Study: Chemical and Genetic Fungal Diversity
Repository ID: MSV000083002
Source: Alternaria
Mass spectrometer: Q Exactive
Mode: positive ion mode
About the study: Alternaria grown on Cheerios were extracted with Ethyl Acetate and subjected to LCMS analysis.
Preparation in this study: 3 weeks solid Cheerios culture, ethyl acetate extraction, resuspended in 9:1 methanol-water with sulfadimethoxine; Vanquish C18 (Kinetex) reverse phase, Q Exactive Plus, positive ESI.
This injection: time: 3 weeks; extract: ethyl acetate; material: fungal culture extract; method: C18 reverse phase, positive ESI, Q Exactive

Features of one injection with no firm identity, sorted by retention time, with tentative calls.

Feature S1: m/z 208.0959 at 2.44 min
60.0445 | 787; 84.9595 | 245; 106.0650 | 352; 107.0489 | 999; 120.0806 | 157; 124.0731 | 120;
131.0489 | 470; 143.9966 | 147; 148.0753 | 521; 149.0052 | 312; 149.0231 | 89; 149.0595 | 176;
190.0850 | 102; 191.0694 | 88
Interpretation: [M+H]+ of C11H13NO3; a weak lead is 3-acetamido-3-phenylpropanoic acid, CC(=O)NC(CC(=O)O)c1ccccc1 or something close to it. Confidence 0.51.
Candidates for C11H13NO3 [M+H]+, with the chance of each: 3-acetamido-3-phenylpropanoic acid, CC(=O)NC(CC(=O)O)c1ccccc1, p=41%; none of these, p=59%
Peak formulas, by exact mass: 60.0445 = C2H6NO+; 106.0650 = C7H8N+; 107.0489 = C7H7O+; 120.0806 = C8H10N+; 131.0489 = C9H7O+; 148.0753 = C9H10NO+; 149.0231 = C8H5O3+; 149.0595 = C9H9O2+; 190.0850 = C11H12NO2+; 191.0694 = C11H11O3+

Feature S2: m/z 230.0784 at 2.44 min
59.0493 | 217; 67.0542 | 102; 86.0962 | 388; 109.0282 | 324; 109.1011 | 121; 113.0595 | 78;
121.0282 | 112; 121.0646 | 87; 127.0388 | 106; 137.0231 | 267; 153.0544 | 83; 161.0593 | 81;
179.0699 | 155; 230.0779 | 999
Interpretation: Ion C11H13NNaO3+, likely [M+Na]+ of C11H13NO3; structure open. Confidence 0.80.
Peak formulas, by exact mass: 59.0493 = C3H7O+; 67.0542 = C5H7+; 109.0282 = C6H5O2+; 109.1011 = C8H13+; 113.0595 = C6H9O2+; 121.0282 = C7H5O2+; 121.0646 = C8H9O+; 127.0388 = C6H7O3+; 137.0231 = C7H5O3+; 153.0544 = C8H9O3+; 161.0593 = C10H9O2+; 179.0699 = C10H11O3+; 230.0779 = C11H13NNaO3+ precursor

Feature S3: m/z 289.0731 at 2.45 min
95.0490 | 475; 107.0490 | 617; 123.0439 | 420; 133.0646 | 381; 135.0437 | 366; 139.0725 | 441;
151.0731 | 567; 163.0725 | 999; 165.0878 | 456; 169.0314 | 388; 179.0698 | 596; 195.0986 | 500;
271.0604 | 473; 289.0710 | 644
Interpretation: Small ions: 123.0439 C7H7O2+, 107.0490 C7H7O+, 95.0490 C6H7O+. No formula scored well. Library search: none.

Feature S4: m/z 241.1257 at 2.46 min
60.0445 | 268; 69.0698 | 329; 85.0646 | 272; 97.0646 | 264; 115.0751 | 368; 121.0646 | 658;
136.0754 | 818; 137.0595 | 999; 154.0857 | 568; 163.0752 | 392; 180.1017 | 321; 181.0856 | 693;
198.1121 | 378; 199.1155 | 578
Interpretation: Best ion formula, uncertain: C12H18NO4+. The selected precursor is its M+1 isotope peak. Confidence 0.90.

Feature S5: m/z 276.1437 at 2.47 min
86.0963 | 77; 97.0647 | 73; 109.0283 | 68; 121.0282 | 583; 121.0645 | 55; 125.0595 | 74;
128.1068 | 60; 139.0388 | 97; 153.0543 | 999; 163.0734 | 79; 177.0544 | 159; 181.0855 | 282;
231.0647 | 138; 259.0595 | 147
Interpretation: Probably not a sample metabolite as such: calcium adduct ion, CaC7H25N4O3Na+. Confidence 0.50.

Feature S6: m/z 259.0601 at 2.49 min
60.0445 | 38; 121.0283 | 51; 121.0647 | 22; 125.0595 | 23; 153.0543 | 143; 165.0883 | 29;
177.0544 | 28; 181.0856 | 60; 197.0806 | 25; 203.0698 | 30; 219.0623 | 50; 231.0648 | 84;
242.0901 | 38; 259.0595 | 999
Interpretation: The ion is C14H11O5+. A better scan would help confirm this.

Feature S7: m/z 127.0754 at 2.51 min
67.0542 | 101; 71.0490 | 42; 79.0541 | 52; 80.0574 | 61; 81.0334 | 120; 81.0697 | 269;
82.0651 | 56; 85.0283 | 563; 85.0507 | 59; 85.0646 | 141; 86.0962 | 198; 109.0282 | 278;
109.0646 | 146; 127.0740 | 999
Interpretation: Neutral losses: H2O to 109.0646, C2H2O to 85.0646, C3H6 to 85.0283, CH2O2 to 81.0697. Small ions: 109.0646 C7H9O+, 85.0646 C5H9O+, 85.0283 C4H5O2+, 82.0651 C5H8N+, 81.0697 C6H9+, 81.0334 C5H5O+, 79.0541 C6H7+, 71.0490 C4H7O+, 67.0542 C5H7+. No formula scored well. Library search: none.

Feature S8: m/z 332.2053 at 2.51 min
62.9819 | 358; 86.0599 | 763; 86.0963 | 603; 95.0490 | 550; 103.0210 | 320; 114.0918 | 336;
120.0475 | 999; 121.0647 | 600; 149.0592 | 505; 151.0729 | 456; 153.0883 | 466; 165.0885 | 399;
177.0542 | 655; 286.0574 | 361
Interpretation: Best ion formula, uncertain: C16H30NO6+. A better scan would help confirm this. Confidence 0.73.
Peak formulas, by exact mass: 95.0490 = C6H7O+; 121.0647 = C8H9O+; 149.0592 = C9H9O2+; 177.0542 = C10H9O3+

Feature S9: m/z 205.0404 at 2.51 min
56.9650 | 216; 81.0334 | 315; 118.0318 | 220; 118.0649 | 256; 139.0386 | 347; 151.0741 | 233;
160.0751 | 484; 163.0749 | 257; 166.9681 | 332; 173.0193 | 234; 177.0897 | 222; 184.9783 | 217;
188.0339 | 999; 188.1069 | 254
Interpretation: No formula scored well. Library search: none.

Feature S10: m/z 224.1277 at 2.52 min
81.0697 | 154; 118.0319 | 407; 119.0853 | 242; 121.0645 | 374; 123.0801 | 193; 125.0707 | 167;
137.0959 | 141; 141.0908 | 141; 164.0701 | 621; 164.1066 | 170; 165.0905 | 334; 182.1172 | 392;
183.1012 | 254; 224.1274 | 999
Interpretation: The ion is C12H18NO3+. A better scan would help confirm this. Confidence 0.97.
Peak formulas, by exact mass: 81.0697 = C6H9+; 119.0853 = C9H11+; 121.0645 = C8H9O+; 123.0801 = C8H11O+; 137.0959 = C9H13O+; 141.0908 = C8H13O2+; 164.0701 = C9H10NO2+; 164.1066 = C10H14NO+; 165.0905 = C10H13O2+; 182.1172 = C10H16NO2+; 183.1012 = C10H15O3+; 224.1274 = C12H18NO3+ precursor

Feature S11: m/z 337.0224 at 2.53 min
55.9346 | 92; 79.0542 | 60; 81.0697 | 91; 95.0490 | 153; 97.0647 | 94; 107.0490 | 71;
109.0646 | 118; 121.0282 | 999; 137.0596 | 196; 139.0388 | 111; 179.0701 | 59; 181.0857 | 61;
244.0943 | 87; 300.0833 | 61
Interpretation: Probably not a sample metabolite as such: iron adduct ion, FeC13H15NO6+. A better scan would help confirm this. Confidence 0.72.

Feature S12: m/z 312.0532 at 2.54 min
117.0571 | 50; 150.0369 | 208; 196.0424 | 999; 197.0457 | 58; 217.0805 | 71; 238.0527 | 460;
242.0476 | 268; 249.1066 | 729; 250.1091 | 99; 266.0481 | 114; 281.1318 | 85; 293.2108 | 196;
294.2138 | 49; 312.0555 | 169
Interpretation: Ion C13H14NO6S+, likely [M+H]+ of C13H13NO6S; structure open. Confidence 0.78.
Peak formulas, by exact mass: 150.0369 = C8H8NS+; 196.0424 = C9H10NO2S+; 238.0527 = C11H12NO3S+; 242.0476 = C10H12NO4S+; 266.0481 = C12H12NO4S+; 312.0555 = C13H14NO6S+ precursor

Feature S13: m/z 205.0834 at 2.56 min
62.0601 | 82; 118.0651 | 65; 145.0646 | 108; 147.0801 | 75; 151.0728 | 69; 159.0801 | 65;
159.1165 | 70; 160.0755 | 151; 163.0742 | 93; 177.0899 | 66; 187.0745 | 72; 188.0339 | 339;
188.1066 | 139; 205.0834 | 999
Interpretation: Best ion formula, uncertain: C10H14NaO3+. A better scan would help confirm this.

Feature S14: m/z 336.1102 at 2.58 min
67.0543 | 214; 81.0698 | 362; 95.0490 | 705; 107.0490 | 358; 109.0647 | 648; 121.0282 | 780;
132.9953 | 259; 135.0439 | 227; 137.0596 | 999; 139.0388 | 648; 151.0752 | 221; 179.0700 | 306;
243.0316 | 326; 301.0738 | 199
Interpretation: Probably not a sample metabolite as such: calcium adduct ion, CaC15H22NO5+. Confidence 0.53.

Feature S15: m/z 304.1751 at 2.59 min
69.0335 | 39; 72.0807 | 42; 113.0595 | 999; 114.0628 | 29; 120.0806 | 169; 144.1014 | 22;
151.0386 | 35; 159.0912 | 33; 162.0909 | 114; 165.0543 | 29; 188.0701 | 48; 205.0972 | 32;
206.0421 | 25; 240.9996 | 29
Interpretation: Best ion formula, uncertain: C14H26NO6+. Class: Carboxylic acids and derivatives. Confidence 0.61.
Candidates for C14H22O6 [M+NH4]+, with the chance of each: C=C(C)C(=O)OCCOCCOCCOC(=O)C(=C)C, p=30%; none of these, p=70%
Peak formulas, by exact mass: 72.0807 = C4H10N+; 113.0595 = C6H9O2+; 120.0806 = C8H10N+; 162.0909 = C10H12NO+; 188.0701 = C11H10NO2+
